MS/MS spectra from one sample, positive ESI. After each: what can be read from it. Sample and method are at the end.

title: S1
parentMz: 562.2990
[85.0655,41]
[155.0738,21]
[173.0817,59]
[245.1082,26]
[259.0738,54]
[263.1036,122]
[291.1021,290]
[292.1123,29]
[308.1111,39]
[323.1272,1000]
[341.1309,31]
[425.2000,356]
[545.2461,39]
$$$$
Tentative composition C30H44NO9+. Much of the strong signal is not assigned to this ion. Retention 6.1 min.

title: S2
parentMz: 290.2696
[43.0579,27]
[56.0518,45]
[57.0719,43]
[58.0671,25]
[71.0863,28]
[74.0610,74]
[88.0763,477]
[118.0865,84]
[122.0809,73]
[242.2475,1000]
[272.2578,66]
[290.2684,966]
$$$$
Tentative composition C16H36NO3+. Confidence 0.50. Retention 5.9 min.
Peak assignments: 290.2684 C16H36NO3+ (precursor); 272.2578 C16H34NO2+ loss of H2O; 242.2475 C15H32NO+ loss of CH4O2; 122.0809 C4H12NO3+; 118.0865 C5H12NO2+; 88.0763 C4H10NO+; 74.0610 C3H8NO+
Chance of each structure for C16H36NO3 [M]+: dodecyl-hydroxy-bis(2-hydroxyethyl)azanium, CCCCCCCCCCCC[N+](O)(CCO)CCO (43%); none of these (57%)

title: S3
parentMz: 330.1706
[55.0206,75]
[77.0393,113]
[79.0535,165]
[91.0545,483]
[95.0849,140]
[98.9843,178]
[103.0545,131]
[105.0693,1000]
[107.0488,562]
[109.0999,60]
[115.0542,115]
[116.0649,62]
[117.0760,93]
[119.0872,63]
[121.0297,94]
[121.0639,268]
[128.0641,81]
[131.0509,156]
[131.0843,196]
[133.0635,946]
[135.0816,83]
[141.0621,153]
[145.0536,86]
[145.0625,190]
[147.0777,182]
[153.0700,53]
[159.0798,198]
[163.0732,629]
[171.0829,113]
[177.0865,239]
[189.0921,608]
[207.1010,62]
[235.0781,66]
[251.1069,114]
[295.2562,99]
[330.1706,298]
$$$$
Tentatively c1cc(OCC2CO2)ccc1Cc1ccc(OCC2CO2)cc1 or a related isomer (C19H20O4, [M+NH4]+). Confidence 0.56. Retention 5.9 min.
Peak assignments: 330.1706 C19H24NO4+ (precursor); 251.1069 C17H15O2+ loss of C2H9NO2; 207.1010 C12H15O3+; 189.0921 C12H13O2+; 159.0798 C11H11O+; 153.0700 C12H9+; 135.0816 C9H11O+; 133.0635 C9H9O+; 131.0843 C10H11+; 121.0639 C8H9O+; 121.0297 C7H5O2+; 115.0542 C9H7+; 109.0999 C8H13+; 107.0488 C7H7O+; 105.0693 C8H9+; 103.0545 C8H7+; 95.0849 C7H11+; 91.0545 C7H7+; 79.0535 C6H7+; 77.0393 C6H5+
Chance of each structure for C19H20O4 [M+NH4]+: c1cc(OCC2CO2)ccc1Cc1ccc(OCC2CO2)cc1 (30%); c1ccc(OCC2CO2)c(Cc2ccccc2OCC2CO2)c1 (12%); c1ccc(OCC2CO2)c(Cc2ccc(OCC3CO3)cc2)c1 (7%); none of these (51%)

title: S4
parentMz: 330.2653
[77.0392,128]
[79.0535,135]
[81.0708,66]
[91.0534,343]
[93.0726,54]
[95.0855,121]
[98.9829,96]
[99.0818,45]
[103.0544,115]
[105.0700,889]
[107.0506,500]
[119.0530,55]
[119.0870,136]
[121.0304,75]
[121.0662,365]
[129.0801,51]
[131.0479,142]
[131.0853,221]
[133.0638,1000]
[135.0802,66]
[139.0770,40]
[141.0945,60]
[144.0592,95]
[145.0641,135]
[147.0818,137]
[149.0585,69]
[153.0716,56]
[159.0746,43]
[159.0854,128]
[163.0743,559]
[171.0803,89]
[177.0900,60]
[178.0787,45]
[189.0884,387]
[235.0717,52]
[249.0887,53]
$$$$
Tentative composition C18H36NO4+. Confidence 0.77. Retention 5.9 min.
Peak assignments: 177.0900 C11H13O2+; 163.0743 C10H11O2+; 149.0585 C9H9O2+; 147.0818 C10H11O+; 145.0641 C10H9O+; 135.0802 C9H11O+; 133.0638 C9H9O+; 131.0853 C10H11+; 131.0479 C9H7O+; 121.0662 C8H9O+; 107.0506 C7H7O+; 105.0700 C8H9+; 103.0544 C8H7+; 99.0818 C6H11O+; 95.0855 C7H11+; 91.0534 C7H7+; 81.0708 C6H9+; 79.0535 C6H7+; 77.0392 C6H5+

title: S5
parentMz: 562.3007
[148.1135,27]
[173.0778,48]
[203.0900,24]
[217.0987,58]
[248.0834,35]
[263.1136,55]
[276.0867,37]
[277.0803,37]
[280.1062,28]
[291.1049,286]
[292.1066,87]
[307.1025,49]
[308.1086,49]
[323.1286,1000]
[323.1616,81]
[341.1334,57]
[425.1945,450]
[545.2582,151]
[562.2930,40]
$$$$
Tentative composition C30H44NO9+. Much of the strong signal is not assigned to this ion. Retention 6.1 min.

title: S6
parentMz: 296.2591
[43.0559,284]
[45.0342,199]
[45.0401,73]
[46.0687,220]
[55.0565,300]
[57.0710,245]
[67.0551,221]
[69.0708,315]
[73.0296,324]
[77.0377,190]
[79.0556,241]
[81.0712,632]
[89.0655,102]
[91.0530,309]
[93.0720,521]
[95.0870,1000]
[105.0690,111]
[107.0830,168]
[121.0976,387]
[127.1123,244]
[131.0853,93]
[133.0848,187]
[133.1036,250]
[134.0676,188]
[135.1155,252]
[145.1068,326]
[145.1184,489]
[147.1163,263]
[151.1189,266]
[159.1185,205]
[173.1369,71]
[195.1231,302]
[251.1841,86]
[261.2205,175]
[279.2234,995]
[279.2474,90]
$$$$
Ion formula C18H34NO2+; adduct and structure open. Much of the strong signal is not assigned to this ion. Retention 5.9 min.

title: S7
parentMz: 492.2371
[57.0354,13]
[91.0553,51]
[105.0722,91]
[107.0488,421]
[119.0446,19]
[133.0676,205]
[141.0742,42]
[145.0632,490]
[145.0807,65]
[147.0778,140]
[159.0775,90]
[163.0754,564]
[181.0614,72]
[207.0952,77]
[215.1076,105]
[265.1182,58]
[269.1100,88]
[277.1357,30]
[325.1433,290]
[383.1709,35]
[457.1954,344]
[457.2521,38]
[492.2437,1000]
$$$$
Ranked ion formulas (unconfirmed): C21H38N3O8S+ 0.09. Retention 6.0 min.

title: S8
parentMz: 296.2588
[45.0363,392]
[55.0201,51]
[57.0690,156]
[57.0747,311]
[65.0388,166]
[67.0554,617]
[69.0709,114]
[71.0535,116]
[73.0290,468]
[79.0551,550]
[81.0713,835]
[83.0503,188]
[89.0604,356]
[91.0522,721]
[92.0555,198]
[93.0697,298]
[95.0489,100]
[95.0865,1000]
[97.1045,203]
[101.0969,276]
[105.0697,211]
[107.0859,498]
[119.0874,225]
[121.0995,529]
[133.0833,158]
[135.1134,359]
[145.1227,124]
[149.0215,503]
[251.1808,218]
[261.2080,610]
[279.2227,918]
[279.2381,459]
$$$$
Tentative composition C18H34NO2+. Confidence 0.87. Retention 6.1 min.
Peak assignments: 145.1227 C8H17O2+; 107.0859 C8H11+; 105.0697 C8H9+; 101.0969 C6H13O+; 95.0865 C7H11+; 95.0489 C6H7O+; 93.0697 C7H9+; 83.0503 C5H7O+; 81.0713 C6H9+; 79.0551 C6H7+; 73.0290 C3H5O2+; 69.0709 C5H9+; 67.0554 C5H7+; 65.0388 C5H5+; 57.0690 C4H9+

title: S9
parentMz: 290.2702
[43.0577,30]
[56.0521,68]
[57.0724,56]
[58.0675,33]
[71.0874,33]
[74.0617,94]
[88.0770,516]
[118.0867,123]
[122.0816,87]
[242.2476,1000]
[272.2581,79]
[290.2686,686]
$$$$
C16H36NO3+; most likely C16H35NO3 as [M+H]+. No structure assigned. Likely class: Organonitrogen compounds. This scan alone may not settle the call. Confidence 0.83. Retention 5.9 min.
Peak assignments: 290.2686 C16H36NO3+ (precursor); 272.2581 C16H34NO2+ loss of H2O; 242.2476 C15H32NO+ loss of CH4O2; 122.0816 C4H12NO3+; 118.0867 C5H12NO2+; 88.0770 C4H10NO+
Chance of each structure for C16H35NO3 [M+H]+: N,N-bis(2-hydroxyethyl)dodecan-1-amine oxide, CCCCCCCCCCCC[N+]([O-])(CCO)CCO (44%); none of these (56%)

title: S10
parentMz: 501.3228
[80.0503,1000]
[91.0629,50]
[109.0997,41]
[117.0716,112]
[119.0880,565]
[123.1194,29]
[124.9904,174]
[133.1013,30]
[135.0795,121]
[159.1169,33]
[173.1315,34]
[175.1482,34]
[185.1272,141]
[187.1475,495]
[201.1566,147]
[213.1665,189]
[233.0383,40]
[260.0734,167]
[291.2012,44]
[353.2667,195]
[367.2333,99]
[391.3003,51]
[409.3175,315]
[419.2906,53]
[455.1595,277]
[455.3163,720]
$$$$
Tentative composition C30H45O6+. This scan alone may not settle the call. Much of the strong signal is not assigned to this ion. Retention 6.0 min.

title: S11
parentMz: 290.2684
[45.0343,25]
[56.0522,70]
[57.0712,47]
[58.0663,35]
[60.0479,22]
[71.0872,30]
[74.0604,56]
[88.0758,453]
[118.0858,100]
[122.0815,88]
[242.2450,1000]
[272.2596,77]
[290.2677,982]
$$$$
C16H36NO3+; most likely C16H35NO3 as [M+H]+. No structure assigned. Retention 6.0 min.

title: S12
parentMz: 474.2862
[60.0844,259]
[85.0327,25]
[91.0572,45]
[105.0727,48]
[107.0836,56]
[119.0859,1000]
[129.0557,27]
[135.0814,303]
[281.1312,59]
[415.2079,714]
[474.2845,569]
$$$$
Tentative composition C27H40NO6+. Another ion of the same compound would help confirm this. Confidence 0.53. Retention 6.0 min.
Peak assignments: 474.2845 C27H40NO6+ (precursor); 415.2079 C24H31O6+ loss of C3H9N; 135.0814 C9H11O+; 119.0859 C9H11+

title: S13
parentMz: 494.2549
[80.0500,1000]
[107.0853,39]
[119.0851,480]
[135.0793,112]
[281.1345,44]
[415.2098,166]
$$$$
Ranked ion formulas (unconfirmed): C29H36NO6+ 0.65. The first would be C29H35NO6 as [M+H]+. Under C29H36NO6+: peaks explained: 415.2098 C24H31O6+, 135.0793 C9H11O+, 119.0851 C9H11+, 80.0500 C5H6N+. Retention 6.0 min.

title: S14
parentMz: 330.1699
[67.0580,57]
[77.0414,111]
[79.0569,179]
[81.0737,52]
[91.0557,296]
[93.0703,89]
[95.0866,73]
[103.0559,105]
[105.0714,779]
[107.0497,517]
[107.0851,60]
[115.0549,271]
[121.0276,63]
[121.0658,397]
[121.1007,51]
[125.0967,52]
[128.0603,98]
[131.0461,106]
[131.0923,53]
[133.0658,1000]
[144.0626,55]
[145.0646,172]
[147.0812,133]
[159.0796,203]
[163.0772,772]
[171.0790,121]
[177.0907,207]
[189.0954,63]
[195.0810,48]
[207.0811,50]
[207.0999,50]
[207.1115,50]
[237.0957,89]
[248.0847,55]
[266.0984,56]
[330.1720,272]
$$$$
Tentatively c1cc(OCC2CO2)ccc1Cc1ccc(OCC2CO2)cc1 or a related isomer (C19H20O4, [M+NH4]+). Confidence 0.55. Retention 6.1 min.
Peak assignments: 330.1720 C19H24NO4+ (precursor); 207.0999 C12H15O3+; 195.0810 C14H11O+; 177.0907 C11H13O2+; 171.0790 C12H11O+; 159.0796 C11H11O+; 147.0812 C10H11O+; 145.0646 C10H9O+; 133.0658 C9H9O+; 125.0967 C8H13O+; 121.1007 C9H13+; 121.0658 C8H9O+; 121.0276 C7H5O2+; 115.0549 C9H7+; 107.0851 C8H11+; 107.0497 C7H7O+; 95.0866 C7H11+; 93.0703 C7H9+
Chance of each structure for C19H20O4 [M+NH4]+: c1cc(OCC2CO2)ccc1Cc1ccc(OCC2CO2)cc1 (30%); c1ccc(OCC2CO2)c(Cc2ccccc2OCC2CO2)c1 (12%); c1ccc(OCC2CO2)c(Cc2ccc(OCC3CO3)cc2)c1 (7%); none of these (51%)

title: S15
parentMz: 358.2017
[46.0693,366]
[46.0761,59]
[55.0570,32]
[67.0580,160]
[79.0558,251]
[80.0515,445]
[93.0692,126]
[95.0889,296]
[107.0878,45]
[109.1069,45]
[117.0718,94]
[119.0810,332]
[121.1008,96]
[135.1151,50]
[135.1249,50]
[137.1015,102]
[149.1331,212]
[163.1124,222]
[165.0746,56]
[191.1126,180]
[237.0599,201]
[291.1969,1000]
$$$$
Tentative composition C21H28NO4+. This scan alone may not settle the call. Much of the strong signal is not assigned to this ion. Retention 6.1 min.

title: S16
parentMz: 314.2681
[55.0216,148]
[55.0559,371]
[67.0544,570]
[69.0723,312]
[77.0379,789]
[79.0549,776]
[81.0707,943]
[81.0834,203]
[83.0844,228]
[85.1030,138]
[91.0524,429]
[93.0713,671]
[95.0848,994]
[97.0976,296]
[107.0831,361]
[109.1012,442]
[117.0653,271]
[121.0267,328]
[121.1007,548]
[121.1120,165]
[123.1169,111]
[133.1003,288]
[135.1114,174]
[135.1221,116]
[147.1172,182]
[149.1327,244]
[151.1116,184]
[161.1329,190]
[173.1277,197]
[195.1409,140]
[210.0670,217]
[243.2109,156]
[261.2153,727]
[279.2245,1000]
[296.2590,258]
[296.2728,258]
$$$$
Tentative composition C18H36NO3+. Confidence 0.87. Retention 5.9 min.
Peak assignments: 296.2590 C18H34NO2+ loss of H2O; 243.2109 C18H27+ loss of H9NO3; 161.1329 C12H17+; 151.1116 C10H15O+; 149.1327 C11H17+; 147.1172 C11H15+; 133.1003 C10H13+; 123.1169 C9H15+; 121.1007 C9H13+; 109.1012 C8H13+; 95.0848 C7H11+; 93.0713 C7H9+; 83.0844 C6H11+; 81.0707 C6H9+; 79.0549 C6H7+; 77.0379 C6H5+; 67.0544 C5H7+

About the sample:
Source given for the study: unidentified soil organisms
Mass spectrometer: TripleTOF 5600
Study design: Untargeted metabolomics of soil samples was used to study how soil metabolites change under different nitrogen deposition conditions.
Method: positive mode, TripleTOF 5600
Material: soil
Data set: Nitrogen deposition soil samples
MassIVE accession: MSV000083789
